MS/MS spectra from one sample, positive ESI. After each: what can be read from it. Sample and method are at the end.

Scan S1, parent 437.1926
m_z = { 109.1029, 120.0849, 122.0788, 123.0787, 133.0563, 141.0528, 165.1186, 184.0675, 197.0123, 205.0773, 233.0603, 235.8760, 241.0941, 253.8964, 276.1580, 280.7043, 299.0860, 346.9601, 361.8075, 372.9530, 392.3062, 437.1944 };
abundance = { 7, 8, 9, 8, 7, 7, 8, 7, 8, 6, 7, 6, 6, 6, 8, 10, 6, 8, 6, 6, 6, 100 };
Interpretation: Best ion formula, uncertain: C24H30NaO6+. This scan alone may not settle the call. tR 5.9 min.

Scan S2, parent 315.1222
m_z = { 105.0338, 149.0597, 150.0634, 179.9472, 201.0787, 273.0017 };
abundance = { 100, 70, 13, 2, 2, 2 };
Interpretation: [M+H]+ of C18H18O5; best candidate, uncertain: Diethylene glycol dibenzoate, O=C(OCCOCCOC(=O)c1ccccc1)c1ccccc1. Likely class: Benzene and substituted derivatives. This scan alone may not settle the call. tR 6.2 min.
Possible structures for C18H18O5 [M+H]+ (probability): Diethylene glycol dibenzoate, O=C(OCCOCCOC(=O)c1ccccc1)c1ccccc1 (0.68); something else (0.32)
Peak formulas, by exact mass: 105.0338 C7H5O+; 149.0597 C9H9O2+

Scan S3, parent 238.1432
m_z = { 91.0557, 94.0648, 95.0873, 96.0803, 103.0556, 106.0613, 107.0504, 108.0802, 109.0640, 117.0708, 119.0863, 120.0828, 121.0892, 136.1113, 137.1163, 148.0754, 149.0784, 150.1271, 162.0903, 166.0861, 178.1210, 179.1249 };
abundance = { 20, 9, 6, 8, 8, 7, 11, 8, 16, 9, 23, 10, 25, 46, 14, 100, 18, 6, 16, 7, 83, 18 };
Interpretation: Likely formula C13H19NO3 ([M+H]+, ion C13H20NO3+). This scan alone may not settle the call. tR 5.1 min.
Peak formulas, by exact mass: 94.0648 C6H8N+; 96.0803 C6H10N+; 108.0802 C7H10N+; 109.0640 C7H9O+; 119.0863 C9H11+; 121.0892 C8H11N+•; 136.1113 C9H14N+; 148.0754 C9H10NO+ (loss of C4H10O2); 150.1271 C10H16N+ (loss of C3H4O3); 162.0903 C10H12NO+ (loss of C3H8O2); 166.0861 C9H12NO2+ (loss of C4H8O)

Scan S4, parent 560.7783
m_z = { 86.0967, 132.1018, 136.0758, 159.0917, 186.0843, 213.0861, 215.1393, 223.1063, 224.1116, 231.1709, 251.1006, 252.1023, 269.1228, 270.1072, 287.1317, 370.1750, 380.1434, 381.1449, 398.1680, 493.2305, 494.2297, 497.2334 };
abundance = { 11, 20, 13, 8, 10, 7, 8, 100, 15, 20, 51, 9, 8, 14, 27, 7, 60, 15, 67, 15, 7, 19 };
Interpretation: Fragments with one fitting formula: 159.0917 C10H11N2+, 136.0758 C8H10NO+, 132.1018 C6H14NO2+, 86.0967 C5H12N+. tR 4.0 min.

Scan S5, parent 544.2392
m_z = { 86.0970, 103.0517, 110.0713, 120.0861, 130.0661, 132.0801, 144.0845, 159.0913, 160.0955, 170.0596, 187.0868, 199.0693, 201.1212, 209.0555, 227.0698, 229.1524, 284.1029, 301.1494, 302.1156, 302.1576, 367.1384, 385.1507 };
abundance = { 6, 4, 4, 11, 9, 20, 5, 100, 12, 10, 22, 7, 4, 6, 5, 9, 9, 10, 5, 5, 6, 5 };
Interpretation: Likely formula C26H33N5O8 ([M+H]+, ion C26H34N5O8+). tR 4.1 min.
Peak formulas, by exact mass: 86.0970 C5H12N+; 110.0713 C5H8N3+; 132.0801 C9H10N+; 159.0913 C10H11N2+; 170.0596 C11H8NO+; 187.0868 C11H11N2O+; 209.0555 C9H9N2O4+; 227.0698 C14H11O3+; 284.1029 C15H14N3O3+; 301.1494 C12H21N4O5+; 385.1507 C19H21N4O5+

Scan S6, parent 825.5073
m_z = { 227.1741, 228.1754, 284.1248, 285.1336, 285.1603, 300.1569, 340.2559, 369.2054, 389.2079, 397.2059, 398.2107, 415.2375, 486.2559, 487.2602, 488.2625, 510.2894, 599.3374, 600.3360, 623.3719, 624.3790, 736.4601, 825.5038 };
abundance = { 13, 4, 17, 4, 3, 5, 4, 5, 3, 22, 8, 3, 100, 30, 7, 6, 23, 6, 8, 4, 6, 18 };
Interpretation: Best ion formula, uncertain: C39H69N8O11+. tR 4.1 min.
Peak formulas, by exact mass: 300.1569 C14H18N7O+; 486.2559 C21H36N5O8+; 623.3719 C25H51N8O10+; 624.3790 C27H54N5O11+; 736.4601 C36H62N7O9+ (loss of C3H7NO2); 825.5038 precursor

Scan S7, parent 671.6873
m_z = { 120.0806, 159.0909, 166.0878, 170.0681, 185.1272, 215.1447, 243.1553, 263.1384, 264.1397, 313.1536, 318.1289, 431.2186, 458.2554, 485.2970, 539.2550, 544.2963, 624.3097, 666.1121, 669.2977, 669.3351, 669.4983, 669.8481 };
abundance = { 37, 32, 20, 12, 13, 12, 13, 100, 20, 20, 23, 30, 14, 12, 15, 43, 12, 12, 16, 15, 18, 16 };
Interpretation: Fragments with one fitting formula: 159.0909 C10H11N2+, 120.0806 C8H10N+. Commonly read as 159.0909 (tryptophan immonium), 120.0806 (phenylalanine immonium), though other structures fit. tR 3.9 min.

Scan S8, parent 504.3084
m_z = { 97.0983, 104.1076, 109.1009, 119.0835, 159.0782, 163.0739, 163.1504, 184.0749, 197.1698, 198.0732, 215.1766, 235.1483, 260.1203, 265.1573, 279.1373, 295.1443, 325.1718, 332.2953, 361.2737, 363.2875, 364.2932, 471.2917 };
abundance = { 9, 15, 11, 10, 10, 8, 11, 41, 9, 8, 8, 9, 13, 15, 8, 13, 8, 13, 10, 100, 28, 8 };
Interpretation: Best ion formula, uncertain: C25H47NO7P+. Likely class: Glycerophospholipids. tR 6.6 min.
Peak formulas, by exact mass: 104.1076 C5H14NO+; 109.1009 C8H13+; 235.1483 C18H19+; 332.2953 C22H38NO+; 361.2737 C23H37O3+; 363.2875 C23H39O3+

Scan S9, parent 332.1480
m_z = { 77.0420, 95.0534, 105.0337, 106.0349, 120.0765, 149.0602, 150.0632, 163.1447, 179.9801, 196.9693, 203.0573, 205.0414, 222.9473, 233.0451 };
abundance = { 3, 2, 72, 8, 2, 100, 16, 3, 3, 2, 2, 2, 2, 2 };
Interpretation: C18H18O5, seen as [M+NH4]+; assigned to Diethylene glycol dibenzoate, O=C(OCCOCCOC(=O)c1ccccc1)c1ccccc1. Likely class: Benzene and substituted derivatives. This scan alone may not settle the call. tR 6.2 min.
Possible structures for C18H18O5 [M+NH4]+ (probability): Diethylene glycol dibenzoate, O=C(OCCOCCOC(=O)c1ccccc1)c1ccccc1 (0.91); something else (0.09)
Peak formulas, by exact mass: 105.0337 C7H5O+ benzoyl; 149.0602 C9H9O2+

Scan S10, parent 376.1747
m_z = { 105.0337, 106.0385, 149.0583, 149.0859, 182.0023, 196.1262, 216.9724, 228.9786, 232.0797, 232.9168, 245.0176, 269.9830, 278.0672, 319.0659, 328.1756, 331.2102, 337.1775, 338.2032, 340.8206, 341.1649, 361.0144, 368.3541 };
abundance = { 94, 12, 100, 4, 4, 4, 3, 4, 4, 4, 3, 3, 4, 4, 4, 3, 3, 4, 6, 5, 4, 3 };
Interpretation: Composition C20H26NO6+; not identified further. This scan alone may not settle the call. tR 6.4 min.

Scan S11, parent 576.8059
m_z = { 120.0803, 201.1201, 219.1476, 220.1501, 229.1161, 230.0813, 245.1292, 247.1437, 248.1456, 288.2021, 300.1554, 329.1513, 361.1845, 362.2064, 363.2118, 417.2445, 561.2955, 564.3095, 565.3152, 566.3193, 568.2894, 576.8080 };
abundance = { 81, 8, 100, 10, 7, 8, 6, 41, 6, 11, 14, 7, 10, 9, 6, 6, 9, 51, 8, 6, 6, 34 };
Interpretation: Fragments with one fitting formula: 120.0803 C8H10N+. Commonly read as 120.0803 (phenylalanine immonium), though other structures fit. tR 4.2 min.

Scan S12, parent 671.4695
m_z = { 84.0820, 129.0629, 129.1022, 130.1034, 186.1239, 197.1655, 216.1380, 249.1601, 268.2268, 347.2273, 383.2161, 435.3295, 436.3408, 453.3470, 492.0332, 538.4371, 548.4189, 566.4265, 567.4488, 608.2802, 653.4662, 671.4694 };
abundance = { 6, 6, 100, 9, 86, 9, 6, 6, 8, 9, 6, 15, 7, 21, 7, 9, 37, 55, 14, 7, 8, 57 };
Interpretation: Likely formula C33H62N6O8 ([M+H]+, ion C33H63N6O8+). tR 5.9 min.
Peak formulas, by exact mass: 129.1022 C6H13N2O+; 186.1239 C8H16N3O2+; 197.1655 C11H21N2O+; 216.1380 C14H18NO+; 249.1601 C14H21N2O2+; 268.2268 C16H30NO2+; 347.2273 C15H31N4O5+; 436.3408 C26H46NO4+; 548.4189 C30H54N5O4+; 566.4265 C30H56N5O5+; 567.4488 C31H59N4O5+; 671.4694 precursor

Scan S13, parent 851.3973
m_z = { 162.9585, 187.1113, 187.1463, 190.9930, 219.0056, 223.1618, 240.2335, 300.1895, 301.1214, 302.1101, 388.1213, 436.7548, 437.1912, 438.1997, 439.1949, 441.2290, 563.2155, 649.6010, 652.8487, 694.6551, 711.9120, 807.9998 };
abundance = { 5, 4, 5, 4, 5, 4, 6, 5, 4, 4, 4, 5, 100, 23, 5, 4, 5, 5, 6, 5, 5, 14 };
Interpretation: Best ion formula, uncertain: C48H60NaO12+. This scan alone may not settle the call. tR 6.0 min.
Peak formulas, by exact mass: 187.1113 C13H15O+; 301.1214 C21H17O2+; 438.1997 C24H31NaO6+•

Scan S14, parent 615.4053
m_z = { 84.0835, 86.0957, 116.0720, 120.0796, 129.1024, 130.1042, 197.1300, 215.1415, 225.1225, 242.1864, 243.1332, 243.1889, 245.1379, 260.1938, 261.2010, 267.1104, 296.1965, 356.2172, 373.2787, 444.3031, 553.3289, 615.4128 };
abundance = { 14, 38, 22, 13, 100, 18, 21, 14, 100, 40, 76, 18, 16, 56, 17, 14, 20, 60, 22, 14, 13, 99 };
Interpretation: Fragments with one fitting formula: 129.1024 C6H13N2O+, 86.0957 C5H12N+. Commonly read as 86.0957 (leucine or isoleucine immonium), though other structures fit. tR 4.1 min.

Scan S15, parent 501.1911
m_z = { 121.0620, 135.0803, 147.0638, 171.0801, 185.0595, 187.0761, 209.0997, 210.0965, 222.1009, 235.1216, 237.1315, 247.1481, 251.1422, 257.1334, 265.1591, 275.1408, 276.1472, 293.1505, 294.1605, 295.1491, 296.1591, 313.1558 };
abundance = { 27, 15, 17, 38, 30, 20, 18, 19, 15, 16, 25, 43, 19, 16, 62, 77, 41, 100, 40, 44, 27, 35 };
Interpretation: [M+H]+ of C25H31F3O5S; best candidate, uncertain: Fluticasone propionate, CCC(=O)OC1(C(=O)SCF)C(C)CC2C3CC(F)C4=CC(=O)C=CC4(C)C3(F)C(O)CC21C. Likely class: Steroids and steroid derivatives. tR 6.6 min.
Possible structures for C25H31F3O5S [M+H]+ (probability): Fluticasone propionate, CCC(=O)OC1(C(=O)SCF)C(C)CC2C3CC(F)C4=CC(=O)C=CC4(C)C3(F)C(O)CC21C (0.56); CCC(=O)OC1(C(=S)OCF)C(C)CC2C3CC(F)C4=CC(=O)C=CC4(C)C3(F)C(O)CC21C (0.06); CCC(=O)OC1(C(=O)SCF)C(C)CC2C3CC(F)=C4CC(=O)C=CC4(C)C3(F)C(O)CC21C (0.03); something else (0.35)
Peak formulas, by exact mass: 135.0803 C9H11O+; 147.0638 C7H12FS+; 171.0801 C12H11O+; 251.1422 C18H19O+; 293.1505 C18H20F3+; 294.1605 C20H22O2+•

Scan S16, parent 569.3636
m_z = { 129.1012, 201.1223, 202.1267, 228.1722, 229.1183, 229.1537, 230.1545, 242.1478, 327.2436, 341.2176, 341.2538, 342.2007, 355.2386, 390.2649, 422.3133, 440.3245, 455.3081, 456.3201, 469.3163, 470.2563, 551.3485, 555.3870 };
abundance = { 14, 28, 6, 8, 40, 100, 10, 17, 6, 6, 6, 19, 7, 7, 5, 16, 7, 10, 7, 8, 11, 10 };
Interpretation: Best ion formula, uncertain: C27H49N6O7+. This scan alone may not settle the call. tR 4.5 min.
Peak formulas, by exact mass: 201.1223 C9H17N2O3+; 229.1537 C11H21N2O3+; 242.1478 C9H18N6O2+•; 327.2436 C21H31N2O+; 341.2176 C16H29N4O4+; 341.2538 C17H33N4O3+; 422.3133 C22H40N5O3+

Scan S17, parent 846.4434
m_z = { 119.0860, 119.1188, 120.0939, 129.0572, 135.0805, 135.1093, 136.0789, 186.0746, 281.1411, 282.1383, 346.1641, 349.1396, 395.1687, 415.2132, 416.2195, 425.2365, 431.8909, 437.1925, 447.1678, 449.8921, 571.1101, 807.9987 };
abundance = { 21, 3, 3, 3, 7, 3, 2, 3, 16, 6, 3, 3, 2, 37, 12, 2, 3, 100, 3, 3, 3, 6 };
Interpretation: Best ion formula, uncertain: C48H64NO12+. Another ion of the same compound would help confirm this. tR 6.1 min.

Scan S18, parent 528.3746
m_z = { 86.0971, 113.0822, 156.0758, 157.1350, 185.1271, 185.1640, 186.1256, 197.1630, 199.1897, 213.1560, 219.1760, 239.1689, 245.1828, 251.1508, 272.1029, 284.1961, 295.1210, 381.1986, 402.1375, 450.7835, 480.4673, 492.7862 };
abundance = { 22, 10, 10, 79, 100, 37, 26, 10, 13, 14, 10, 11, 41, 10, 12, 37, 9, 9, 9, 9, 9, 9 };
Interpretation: Best ion formula, uncertain: C26H50N5O6+. Likely class: Carboxylic acids and derivatives. tR 4.2 min.
Possible structures for C26H49N5O6 [M+H]+ (probability): CC(C)CC(N)C(=O)NC(C(=O)NC(C)C(=O)NC(CC(C)C)C(=O)NC(CC(C)C)C(=O)O)C(C)C (0.14); CCC(C)C(N)C(=O)NC(C(=O)NC(C)C(=O)NC(CC(C)C)C(=O)NC(C(=O)O)C(C)CC)C(C)C (in silico) (0.04); CC(C)CC(N)C(=O)NC(C)C(=O)NC(C(=O)NC(CC(C)C)C(=O)NC(CC(C)C)C(=O)O)C(C)C (in silico) (0.03); something else (0.79)
Peak formulas, by exact mass: 86.0971 C5H12N+; 113.0822 C4H9N4+; 156.0758 C6H10N3O2+; 185.1640 C10H21N2O+; 251.1508 C12H19N4O2+; 272.1029 C14H14N3O3+; 284.1961 C14H26N3O3+

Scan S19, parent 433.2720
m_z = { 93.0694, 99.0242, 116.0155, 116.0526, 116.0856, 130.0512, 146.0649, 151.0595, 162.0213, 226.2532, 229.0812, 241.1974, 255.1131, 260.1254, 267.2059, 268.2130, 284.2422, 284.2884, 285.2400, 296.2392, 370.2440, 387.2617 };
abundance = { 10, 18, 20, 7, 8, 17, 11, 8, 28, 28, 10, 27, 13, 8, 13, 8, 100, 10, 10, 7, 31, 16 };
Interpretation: Fragments with one fitting formula: 93.0694 C7H9+. tR 6.6 min.

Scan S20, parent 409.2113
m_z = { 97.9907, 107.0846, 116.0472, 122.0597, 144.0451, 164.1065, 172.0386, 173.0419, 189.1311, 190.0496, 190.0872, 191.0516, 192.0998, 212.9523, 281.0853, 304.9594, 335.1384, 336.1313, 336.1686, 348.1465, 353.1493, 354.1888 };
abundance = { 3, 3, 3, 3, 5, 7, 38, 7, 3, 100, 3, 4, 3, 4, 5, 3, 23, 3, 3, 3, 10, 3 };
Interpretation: Likely formula C24H28N2O4 ([M+H]+, ion C24H29N2O4+). This scan alone may not settle the call. tR 5.6 min.
Peak formulas, by exact mass: 144.0451 C9H6NO+; 164.1065 C10H14NO+; 172.0386 C10H6NO2+; 190.0496 C10H8NO3+; 335.1384 C20H19N2O3+ (loss of C4H10O); 353.1493 C20H21N2O4+ (loss of C4H8)

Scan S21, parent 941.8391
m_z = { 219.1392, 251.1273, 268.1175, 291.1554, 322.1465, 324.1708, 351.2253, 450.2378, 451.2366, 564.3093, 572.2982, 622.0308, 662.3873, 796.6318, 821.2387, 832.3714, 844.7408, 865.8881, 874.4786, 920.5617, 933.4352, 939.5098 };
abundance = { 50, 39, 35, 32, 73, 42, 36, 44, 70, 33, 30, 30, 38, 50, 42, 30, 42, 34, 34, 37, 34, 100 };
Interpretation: Best ion formula, uncertain: C60H110NO6+. What was isolated is the M+1 isotope of that ion. tR 5.2 min.

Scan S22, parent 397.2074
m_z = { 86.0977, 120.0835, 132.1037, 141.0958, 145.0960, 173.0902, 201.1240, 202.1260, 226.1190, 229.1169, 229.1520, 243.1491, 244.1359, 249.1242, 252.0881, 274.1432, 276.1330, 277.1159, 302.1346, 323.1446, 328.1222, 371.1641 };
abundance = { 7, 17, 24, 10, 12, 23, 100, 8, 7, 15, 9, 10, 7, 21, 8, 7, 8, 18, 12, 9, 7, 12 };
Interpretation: Best ion formula, uncertain: C18H29N4O6+. tR 4.0 min.
Peak formulas, by exact mass: 201.1240 C9H17N2O3+; 226.1190 C10H16N3O3+; 229.1169 C10H17N2O4+; 243.1491 C15H19N2O+; 249.1242 C13H17N2O3+; 274.1432 C16H20NO3+; 276.1330 C14H18N3O3+; 302.1346 C12H20N3O6+ (loss of C6H9N)

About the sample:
Sample origin: Homo sapiens
Mass spectrometer: maXis
Study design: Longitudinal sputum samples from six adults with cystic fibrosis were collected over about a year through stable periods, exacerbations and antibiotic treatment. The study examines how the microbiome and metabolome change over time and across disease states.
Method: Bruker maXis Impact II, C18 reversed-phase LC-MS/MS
Extract: ethyl acetate and methanol
Clinical group: cystic fibrosis
Material: sputum
Dataset: Longitudinal CF Sputum Samples
Tags: Cystic Fibrosis
